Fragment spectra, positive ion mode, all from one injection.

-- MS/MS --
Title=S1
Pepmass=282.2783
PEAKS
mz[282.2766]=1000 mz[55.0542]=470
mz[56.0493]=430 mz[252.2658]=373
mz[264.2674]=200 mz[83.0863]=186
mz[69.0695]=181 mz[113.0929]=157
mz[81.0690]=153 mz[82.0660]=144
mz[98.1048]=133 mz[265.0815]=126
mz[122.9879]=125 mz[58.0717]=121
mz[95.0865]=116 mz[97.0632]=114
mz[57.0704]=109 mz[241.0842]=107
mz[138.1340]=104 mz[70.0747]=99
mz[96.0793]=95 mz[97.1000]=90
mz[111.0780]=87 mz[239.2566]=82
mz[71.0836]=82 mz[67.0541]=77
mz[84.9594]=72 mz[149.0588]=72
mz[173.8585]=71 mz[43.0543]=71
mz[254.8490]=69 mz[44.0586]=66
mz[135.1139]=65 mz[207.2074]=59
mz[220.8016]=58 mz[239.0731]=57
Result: Mass differences fit H2O to 264.2674. The ion is C18H36NO+. Elutes at 45.1 min.

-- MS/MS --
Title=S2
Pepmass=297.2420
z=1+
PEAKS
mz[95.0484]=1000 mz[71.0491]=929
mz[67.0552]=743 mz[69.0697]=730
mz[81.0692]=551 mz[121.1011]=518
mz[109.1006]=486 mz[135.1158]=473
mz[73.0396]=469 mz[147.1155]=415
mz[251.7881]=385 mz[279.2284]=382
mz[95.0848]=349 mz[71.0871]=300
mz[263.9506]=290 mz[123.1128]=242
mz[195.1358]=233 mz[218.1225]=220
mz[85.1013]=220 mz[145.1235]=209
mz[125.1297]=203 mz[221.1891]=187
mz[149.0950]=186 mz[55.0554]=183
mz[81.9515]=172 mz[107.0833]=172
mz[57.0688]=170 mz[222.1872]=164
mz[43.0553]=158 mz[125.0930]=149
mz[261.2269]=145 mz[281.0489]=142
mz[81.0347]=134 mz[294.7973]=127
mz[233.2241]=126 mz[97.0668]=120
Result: The ion is C18H33O3+. Elutes at 45.3 min.

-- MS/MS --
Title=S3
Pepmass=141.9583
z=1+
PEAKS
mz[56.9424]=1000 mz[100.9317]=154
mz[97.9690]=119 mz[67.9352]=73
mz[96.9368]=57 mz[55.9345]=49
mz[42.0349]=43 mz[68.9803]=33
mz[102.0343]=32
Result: Likely inorganic or metal-containing ion. Estimated probability 0.80. Elutes at 45.6 min.

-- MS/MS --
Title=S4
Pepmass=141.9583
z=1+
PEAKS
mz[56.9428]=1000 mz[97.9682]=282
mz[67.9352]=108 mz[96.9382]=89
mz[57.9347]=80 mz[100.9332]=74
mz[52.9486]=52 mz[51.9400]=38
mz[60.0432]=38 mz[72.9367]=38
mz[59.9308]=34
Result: Likely inorganic or metal-containing ion. Estimated probability 0.80. Elutes at 45.0 min.

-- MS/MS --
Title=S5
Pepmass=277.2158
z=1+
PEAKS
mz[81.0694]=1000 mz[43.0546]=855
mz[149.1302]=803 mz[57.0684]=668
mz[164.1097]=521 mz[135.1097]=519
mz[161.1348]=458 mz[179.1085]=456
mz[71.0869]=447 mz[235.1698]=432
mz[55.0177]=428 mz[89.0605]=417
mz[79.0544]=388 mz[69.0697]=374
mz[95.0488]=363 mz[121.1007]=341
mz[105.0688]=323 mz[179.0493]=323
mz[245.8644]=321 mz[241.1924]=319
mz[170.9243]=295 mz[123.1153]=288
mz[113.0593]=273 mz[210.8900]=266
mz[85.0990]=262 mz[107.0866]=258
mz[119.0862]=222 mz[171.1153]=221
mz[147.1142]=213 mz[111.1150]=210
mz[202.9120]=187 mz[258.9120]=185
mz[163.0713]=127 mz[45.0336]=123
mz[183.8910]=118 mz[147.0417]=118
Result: Mass differences fit C3H6 to 235.1698. The ion is C18H29O2+. Elutes at 45.6 min.

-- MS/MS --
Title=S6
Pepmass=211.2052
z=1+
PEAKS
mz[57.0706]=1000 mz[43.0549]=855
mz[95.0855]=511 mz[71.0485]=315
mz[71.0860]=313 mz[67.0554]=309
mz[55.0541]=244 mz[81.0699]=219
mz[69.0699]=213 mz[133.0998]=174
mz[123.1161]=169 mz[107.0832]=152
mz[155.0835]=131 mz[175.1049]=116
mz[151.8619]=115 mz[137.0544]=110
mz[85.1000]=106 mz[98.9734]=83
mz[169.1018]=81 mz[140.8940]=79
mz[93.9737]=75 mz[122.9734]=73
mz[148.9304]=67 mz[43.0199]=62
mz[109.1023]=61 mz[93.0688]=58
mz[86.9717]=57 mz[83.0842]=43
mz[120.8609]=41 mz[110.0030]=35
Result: Likely formula C14H26O ([M+H]+, ion C14H27O+). Estimated probability 0.79. Elutes at 45.7 min.

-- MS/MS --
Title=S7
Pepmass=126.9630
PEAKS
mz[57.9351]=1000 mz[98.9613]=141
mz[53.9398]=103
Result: Likely inorganic or metal-containing ion. Estimated probability 0.80. Elutes at 45.9 min.

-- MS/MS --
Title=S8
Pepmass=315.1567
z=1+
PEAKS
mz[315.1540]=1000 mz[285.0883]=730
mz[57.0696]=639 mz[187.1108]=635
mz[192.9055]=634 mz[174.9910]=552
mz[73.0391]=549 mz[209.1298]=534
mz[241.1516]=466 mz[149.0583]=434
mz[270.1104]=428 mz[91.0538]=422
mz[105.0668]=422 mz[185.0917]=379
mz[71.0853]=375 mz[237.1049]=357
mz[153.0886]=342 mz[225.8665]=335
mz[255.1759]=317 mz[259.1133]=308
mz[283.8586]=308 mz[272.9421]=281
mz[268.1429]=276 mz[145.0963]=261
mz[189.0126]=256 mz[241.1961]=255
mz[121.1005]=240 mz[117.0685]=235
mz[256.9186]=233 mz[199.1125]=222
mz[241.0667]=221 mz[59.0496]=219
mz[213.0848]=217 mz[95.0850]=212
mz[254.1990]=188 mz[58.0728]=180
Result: Tentative composition C17H24NaO4+. Elutes at 45.3 min.

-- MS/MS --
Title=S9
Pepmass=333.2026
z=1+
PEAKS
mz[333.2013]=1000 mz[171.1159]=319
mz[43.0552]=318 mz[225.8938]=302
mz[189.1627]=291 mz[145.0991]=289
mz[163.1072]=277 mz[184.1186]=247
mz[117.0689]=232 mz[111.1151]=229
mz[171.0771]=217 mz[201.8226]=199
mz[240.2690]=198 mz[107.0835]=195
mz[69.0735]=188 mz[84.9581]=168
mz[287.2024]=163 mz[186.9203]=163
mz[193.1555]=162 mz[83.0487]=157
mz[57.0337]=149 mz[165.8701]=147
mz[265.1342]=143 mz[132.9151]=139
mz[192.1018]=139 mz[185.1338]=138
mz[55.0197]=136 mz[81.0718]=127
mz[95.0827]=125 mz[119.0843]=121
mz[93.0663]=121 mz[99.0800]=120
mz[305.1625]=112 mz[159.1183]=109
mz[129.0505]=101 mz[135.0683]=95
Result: Tentative composition C18H30NaO4+. The call may need more than this one scan. Elutes at 45.7 min.

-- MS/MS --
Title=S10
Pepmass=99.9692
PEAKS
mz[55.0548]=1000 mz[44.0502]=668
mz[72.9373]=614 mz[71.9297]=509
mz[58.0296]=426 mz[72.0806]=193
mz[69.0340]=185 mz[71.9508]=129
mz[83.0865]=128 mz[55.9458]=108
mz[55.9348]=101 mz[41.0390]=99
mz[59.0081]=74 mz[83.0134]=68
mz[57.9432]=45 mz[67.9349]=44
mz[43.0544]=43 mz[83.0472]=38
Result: Not annotated. Elutes at 45.1 min.

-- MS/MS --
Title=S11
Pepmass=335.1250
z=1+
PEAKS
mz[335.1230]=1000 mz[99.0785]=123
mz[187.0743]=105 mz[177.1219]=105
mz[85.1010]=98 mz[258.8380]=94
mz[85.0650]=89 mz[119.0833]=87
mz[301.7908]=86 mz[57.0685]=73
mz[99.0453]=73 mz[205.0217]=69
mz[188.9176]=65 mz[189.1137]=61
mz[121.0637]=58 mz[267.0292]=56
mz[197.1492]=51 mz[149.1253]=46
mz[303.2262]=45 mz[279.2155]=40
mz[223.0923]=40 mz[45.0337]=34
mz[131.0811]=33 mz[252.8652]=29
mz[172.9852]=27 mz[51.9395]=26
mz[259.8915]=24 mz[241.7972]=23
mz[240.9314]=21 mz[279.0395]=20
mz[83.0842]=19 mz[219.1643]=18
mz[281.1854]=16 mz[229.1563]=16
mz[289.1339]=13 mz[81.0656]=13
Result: Low-mass fragments fit 131.0811 C5H11N2O2+, 85.1010 C6H13+, 85.0650 C5H9O+, 45.0337 C2H5O+. Elutes at 45.0 min.

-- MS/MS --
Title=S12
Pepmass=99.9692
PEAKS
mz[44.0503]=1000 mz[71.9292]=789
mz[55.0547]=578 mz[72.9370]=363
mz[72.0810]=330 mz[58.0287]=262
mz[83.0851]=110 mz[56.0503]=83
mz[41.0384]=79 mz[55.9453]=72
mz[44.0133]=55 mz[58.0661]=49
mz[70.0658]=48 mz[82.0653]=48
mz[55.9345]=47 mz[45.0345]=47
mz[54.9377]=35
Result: Not annotated. Elutes at 45.8 min.

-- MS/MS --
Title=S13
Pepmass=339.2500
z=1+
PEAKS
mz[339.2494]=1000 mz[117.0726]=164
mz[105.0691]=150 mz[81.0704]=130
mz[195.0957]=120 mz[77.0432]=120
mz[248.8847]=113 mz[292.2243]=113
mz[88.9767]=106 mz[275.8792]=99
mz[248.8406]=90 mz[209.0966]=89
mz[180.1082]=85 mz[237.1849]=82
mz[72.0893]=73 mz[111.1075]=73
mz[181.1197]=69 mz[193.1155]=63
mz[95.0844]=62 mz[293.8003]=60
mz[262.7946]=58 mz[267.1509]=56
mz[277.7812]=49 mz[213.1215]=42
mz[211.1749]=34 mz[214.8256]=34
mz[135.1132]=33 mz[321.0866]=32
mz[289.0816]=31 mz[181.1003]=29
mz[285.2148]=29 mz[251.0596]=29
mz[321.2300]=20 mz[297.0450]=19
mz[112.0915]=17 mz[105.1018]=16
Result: Tentative composition C18H36NaO4+. Elutes at 44.9 min.

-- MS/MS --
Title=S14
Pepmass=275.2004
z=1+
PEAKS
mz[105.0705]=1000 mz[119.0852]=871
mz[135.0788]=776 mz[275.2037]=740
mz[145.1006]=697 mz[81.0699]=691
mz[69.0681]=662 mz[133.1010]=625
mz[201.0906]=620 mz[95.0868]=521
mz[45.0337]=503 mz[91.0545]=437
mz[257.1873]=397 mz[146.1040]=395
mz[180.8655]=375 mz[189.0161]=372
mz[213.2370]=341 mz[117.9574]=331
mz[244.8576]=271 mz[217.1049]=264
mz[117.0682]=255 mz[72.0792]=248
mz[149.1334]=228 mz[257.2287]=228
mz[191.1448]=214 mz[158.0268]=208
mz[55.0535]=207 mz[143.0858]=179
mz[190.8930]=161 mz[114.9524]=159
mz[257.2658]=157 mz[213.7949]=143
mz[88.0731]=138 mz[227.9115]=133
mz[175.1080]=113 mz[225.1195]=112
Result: Low-mass fragments fit 145.1006 C11H13+, 133.1010 C10H13+, 119.0852 C9H11+, 105.0705 C8H9+, 81.0699 C6H9+. Elutes at 45.7 min.

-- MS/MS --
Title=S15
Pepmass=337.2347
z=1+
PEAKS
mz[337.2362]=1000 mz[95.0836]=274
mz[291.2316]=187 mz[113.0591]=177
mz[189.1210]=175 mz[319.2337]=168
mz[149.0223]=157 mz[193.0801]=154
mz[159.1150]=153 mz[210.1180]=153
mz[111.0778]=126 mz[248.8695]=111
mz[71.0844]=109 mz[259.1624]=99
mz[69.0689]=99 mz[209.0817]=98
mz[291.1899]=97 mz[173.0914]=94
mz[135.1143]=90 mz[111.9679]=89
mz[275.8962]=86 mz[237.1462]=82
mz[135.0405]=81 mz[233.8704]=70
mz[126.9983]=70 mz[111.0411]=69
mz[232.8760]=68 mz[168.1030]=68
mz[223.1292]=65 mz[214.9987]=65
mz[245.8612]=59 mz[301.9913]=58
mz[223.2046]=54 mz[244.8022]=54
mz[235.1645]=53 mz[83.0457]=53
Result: Tentative composition C18H34NaO4+. Elutes at 45.9 min.

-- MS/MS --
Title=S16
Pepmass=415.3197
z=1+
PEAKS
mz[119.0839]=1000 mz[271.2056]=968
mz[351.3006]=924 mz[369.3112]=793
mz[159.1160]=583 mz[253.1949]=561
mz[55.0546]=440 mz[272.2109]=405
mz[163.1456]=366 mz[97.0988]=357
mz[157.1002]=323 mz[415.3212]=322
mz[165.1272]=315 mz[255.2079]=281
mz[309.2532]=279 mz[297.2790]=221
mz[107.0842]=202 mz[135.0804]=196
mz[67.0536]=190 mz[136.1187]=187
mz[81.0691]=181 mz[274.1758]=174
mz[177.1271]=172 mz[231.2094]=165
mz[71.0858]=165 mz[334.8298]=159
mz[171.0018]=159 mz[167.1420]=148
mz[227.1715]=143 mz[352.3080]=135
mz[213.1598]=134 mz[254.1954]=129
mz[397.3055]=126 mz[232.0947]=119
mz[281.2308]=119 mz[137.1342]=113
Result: Tentative composition C27H43O3+. Elutes at 45.2 min.

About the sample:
Source: Homo sapiens
Instrument: 6545 Q-TOF LC/MS
Project: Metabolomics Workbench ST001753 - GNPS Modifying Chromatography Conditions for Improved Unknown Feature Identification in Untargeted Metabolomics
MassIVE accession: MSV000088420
